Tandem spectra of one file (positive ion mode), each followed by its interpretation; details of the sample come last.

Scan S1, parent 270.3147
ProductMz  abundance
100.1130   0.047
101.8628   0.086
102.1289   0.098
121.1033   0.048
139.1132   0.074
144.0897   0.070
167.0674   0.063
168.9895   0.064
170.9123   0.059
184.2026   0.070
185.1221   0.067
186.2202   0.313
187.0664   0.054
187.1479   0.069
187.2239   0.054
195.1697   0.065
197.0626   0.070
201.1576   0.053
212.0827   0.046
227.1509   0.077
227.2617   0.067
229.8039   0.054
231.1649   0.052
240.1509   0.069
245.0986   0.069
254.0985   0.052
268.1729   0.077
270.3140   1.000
Tentative composition C18H40N+. Retention 6.2 min.

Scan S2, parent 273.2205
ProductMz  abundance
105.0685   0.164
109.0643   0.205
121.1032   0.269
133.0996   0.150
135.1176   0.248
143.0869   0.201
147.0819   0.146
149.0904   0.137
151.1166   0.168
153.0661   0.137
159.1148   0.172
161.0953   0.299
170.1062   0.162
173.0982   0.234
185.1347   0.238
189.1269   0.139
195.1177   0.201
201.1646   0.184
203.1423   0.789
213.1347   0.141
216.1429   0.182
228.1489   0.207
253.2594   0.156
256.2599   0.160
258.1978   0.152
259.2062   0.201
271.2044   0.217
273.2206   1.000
Tentative composition C19H29O+. Retention 6.9 min.
Annotated peaks: 105.0685 = C8H9+ | 109.0643 = C7H9O+ | 121.1032 = C9H13+ | 133.0996 = C10H13+ | 135.1176 = C10H15+ | 143.0869 = C11H11+ | 147.0819 = C10H11O+ | 161.0953 = C11H13O+ | 173.0982 = C12H13O+ | 185.1347 = C14H17+ | 189.1269 = C13H17O+ | 201.1646 = C15H21+ | 203.1423 = C14H19O+ | 259.2062 = C18H27O+ | 273.2206 = C19H29O+ precursor

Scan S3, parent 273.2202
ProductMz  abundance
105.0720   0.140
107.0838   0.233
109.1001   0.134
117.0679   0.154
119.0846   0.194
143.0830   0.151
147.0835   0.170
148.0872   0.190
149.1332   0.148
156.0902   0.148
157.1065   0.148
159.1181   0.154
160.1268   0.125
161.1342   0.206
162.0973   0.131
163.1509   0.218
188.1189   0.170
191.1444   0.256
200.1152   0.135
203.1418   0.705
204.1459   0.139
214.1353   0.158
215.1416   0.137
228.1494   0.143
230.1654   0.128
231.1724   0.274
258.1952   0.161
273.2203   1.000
Tentative composition C19H29O+. Retention 2.8 min.
Annotated peaks: 107.0838 = C8H11+ | 109.1001 = C8H13+ | 119.0846 = C9H11+ | 149.1332 = C11H17+ | 159.1181 = C12H15+ | 161.1342 = C12H17+ | 191.1444 = C13H19O+ | 203.1418 = C14H19O+ | 215.1416 = C15H19O+ | 231.1724 = C16H23O+ | 273.2203 = C19H29O+ precursor

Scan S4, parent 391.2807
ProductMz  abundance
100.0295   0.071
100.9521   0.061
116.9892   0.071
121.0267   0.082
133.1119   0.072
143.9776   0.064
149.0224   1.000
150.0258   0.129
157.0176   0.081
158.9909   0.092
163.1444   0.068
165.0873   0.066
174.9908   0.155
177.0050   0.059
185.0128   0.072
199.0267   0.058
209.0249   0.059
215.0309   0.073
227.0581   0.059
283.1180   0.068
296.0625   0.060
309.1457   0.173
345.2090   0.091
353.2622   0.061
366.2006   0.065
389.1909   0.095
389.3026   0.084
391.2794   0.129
Likely formula C24H38O4 ([M+H]+, ion C24H39O4+). Class: Benzene and substituted derivatives. A better scan would help confirm this. Retention 3.1 min.
Annotated peaks: 121.0267 = C7H5O2+ | 149.0224 = C8H5O3+

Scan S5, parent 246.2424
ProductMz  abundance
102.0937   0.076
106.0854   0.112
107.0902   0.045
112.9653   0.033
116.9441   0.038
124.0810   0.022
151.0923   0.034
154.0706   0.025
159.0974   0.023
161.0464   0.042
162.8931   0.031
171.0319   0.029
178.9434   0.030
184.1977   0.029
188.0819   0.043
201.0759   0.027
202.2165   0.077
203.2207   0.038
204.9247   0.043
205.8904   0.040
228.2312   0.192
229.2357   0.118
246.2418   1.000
Tentative composition C14H32NO2+. Retention 1.8 min.

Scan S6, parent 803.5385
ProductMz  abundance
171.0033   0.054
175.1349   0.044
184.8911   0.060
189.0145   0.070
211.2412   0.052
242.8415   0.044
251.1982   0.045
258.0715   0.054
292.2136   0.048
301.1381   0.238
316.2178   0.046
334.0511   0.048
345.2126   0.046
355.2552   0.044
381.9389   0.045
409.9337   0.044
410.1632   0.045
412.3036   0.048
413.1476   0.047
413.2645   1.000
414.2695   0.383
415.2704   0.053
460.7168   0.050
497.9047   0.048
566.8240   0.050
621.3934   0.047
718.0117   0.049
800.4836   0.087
Tentative composition C48H76NaO8+. Retention 3.1 min.
Annotated peaks: 175.1349 = C9H19O3+ | 189.0145 = C8H6NaO4+ | 211.2412 = C15H31+ | 301.1381 = C16H22NaO4+

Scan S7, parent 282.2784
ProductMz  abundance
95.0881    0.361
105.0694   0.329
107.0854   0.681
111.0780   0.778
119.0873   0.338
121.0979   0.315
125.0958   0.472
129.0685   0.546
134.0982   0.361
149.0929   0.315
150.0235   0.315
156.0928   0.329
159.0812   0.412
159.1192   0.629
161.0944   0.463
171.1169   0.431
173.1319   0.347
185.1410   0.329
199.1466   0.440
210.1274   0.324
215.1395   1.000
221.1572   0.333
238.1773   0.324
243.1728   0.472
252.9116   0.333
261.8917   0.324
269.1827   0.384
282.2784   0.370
Tentative composition C18H36NO+. A better scan would help confirm this. Much of the strong signal is not assigned to this ion. Retention 7.0 min.

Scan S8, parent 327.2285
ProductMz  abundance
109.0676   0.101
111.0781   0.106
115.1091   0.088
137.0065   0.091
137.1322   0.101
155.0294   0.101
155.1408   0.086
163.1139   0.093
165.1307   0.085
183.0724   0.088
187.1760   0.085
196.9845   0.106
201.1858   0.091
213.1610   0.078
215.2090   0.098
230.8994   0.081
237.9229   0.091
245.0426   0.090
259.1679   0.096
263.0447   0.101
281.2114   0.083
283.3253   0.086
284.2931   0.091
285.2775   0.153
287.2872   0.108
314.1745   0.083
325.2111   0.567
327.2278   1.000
Tentative composition C20H32NaO2+. Another ion of the same compound would help confirm this. Retention 6.6 min.

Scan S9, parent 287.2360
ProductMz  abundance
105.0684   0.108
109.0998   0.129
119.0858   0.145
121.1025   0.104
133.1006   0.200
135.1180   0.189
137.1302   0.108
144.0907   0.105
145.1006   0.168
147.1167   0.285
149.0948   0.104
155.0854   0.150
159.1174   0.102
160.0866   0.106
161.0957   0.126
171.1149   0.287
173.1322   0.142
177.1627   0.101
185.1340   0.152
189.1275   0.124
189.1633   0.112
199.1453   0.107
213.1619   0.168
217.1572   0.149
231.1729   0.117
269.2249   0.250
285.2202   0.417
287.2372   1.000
Composition C20H31O+; not identified further. Retention 2.9 min.
Annotated peaks: 105.0684 = C8H9+ | 109.0998 = C8H13+ | 119.0858 = C9H11+ | 121.1025 = C9H13+ | 133.1006 = C10H13+ | 135.1180 = C10H15+ | 145.1006 = C11H13+ | 147.1167 = C11H15+ | 149.0948 = C10H13O+ | 155.0854 = C12H11+ | 159.1174 = C12H15+ | 161.0957 = C11H13O+ | 173.1322 = C13H17+ | 177.1627 = C13H21+ | 185.1340 = C14H17+ | 189.1275 = C13H17O+ | 189.1633 = C14H21+ | 213.1619 = C16H21+ | 217.1572 = C15H21O+ | 231.1729 = C16H23O+ | 269.2249 = C20H29+ | 287.2372 = C20H31O+ precursor

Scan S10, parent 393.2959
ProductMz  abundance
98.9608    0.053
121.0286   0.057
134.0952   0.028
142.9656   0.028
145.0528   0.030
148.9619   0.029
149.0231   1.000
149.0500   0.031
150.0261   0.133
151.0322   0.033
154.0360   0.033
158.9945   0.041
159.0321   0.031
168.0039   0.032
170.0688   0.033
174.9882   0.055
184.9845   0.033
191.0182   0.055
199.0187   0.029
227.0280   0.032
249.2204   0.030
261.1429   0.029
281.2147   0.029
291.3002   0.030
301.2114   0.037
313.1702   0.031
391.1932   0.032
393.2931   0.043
Tentative composition C22H42NaO4+. A better scan would help confirm this. Retention 7.0 min.

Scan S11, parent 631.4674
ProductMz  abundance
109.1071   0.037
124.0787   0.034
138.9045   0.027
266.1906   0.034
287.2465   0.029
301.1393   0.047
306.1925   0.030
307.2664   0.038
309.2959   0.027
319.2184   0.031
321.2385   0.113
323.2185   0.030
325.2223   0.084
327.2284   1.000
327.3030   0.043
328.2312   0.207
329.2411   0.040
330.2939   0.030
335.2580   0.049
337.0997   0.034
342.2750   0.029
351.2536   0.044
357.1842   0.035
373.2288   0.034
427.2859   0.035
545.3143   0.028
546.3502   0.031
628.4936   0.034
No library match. Formula candidates: C37H63N2O6+, score 0.15. Retention 2.7 min.

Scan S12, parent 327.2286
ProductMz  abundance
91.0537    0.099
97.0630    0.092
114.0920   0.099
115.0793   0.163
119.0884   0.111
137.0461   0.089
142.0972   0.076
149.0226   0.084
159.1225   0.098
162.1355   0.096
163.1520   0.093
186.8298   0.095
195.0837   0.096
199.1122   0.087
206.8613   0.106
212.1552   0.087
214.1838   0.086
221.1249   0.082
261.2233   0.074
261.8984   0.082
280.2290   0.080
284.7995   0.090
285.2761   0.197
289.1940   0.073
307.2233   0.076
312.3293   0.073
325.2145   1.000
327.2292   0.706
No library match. Formula candidates: C17H31N2O4+, score 0.10. Retention 2.5 min.

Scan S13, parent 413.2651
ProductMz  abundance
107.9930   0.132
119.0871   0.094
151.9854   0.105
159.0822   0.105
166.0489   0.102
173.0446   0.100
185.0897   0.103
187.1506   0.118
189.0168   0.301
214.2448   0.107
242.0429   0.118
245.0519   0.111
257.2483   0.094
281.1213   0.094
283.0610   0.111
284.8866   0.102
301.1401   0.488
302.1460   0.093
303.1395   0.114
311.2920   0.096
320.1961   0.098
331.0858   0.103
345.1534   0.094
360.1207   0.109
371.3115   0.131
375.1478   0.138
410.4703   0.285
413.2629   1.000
Tentative composition C24H38NaO4+. Retention 7.0 min.

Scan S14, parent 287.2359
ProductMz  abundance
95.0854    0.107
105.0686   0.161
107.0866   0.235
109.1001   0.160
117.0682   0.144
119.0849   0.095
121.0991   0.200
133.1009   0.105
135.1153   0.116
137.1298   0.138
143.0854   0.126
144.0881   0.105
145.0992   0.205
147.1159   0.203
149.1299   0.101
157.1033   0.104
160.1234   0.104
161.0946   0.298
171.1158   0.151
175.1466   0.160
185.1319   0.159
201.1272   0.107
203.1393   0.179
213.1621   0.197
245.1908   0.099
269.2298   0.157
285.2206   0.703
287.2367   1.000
Composition C20H31O+; not identified further. Retention 6.9 min.
Annotated peaks: 95.0854 = C7H11+ | 105.0686 = C8H9+ | 107.0866 = C8H11+ | 109.1001 = C8H13+ | 117.0682 = C9H9+ | 119.0849 = C9H11+ | 133.1009 = C10H13+ | 135.1153 = C10H15+ | 143.0854 = C11H11+ | 147.1159 = C11H15+ | 161.0946 = C11H13O+ | 171.1158 = C13H15+ | 175.1466 = C13H19+ | 185.1319 = C14H17+ | 201.1272 = C14H17O+ | 213.1621 = C16H21+ | 245.1908 = C17H25O+ | 269.2298 = C20H29+ | 287.2367 = C20H31O+ precursor

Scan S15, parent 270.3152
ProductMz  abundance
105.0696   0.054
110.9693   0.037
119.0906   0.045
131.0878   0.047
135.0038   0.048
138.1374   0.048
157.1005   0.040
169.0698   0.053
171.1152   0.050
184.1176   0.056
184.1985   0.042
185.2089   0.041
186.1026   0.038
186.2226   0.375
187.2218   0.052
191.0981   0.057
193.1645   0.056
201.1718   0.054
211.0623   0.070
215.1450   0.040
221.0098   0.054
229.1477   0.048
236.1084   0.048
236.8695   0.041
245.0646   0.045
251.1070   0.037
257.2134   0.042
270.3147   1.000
Tentative composition C18H40N+. Retention 2.2 min.

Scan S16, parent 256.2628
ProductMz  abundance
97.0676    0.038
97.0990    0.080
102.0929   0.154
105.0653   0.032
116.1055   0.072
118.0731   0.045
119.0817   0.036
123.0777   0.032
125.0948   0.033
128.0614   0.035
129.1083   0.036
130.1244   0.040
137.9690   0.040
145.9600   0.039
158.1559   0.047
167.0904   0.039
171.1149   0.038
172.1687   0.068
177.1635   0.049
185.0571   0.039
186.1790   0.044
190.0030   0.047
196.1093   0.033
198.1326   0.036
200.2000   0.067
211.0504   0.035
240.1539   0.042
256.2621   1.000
Tentative composition C16H34NO+. Retention 2.9 min.

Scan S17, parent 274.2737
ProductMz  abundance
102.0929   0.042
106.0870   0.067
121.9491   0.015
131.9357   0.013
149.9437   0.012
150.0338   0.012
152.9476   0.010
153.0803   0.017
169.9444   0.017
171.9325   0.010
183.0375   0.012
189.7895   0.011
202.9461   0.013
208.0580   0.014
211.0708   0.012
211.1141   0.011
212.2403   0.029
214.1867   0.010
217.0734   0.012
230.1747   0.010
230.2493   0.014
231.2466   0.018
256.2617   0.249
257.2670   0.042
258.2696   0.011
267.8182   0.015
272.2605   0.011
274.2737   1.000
Likely formula C16H35NO2 ([M+H]+, ion C16H36NO2+). Retention 6.0 min.
Annotated peaks: 102.0929 = C5H12NO+ | 106.0870 = C4H12NO2+ | 230.2493 = C14H32NO+ | 256.2617 = C16H34NO+ | 274.2737 = C16H36NO2+ precursor

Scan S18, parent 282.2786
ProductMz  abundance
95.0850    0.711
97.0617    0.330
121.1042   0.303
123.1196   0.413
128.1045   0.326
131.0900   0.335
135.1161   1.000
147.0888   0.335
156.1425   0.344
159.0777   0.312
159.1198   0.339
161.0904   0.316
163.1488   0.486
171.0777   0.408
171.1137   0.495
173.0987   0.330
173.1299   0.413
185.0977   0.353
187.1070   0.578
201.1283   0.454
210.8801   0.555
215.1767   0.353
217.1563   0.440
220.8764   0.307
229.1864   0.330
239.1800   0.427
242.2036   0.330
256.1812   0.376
Tentative composition C18H36NO+. Much of the strong signal is not assigned to this ion. Retention 2.9 min.

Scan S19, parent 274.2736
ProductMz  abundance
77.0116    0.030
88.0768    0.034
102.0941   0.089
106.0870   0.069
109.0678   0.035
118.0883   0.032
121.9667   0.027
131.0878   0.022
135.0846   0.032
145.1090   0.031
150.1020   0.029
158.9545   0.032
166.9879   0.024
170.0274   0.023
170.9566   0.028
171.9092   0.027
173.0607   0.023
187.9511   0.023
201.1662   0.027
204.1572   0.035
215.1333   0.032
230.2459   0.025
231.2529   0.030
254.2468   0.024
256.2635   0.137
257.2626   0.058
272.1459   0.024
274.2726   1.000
Tentative composition C16H36NO2+. Retention 2.0 min.

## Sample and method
Instrument: maXis
Run type: blank
Dataset: Cave Bacteria Metabolic Profiling
Keywords: Cave Bacteria
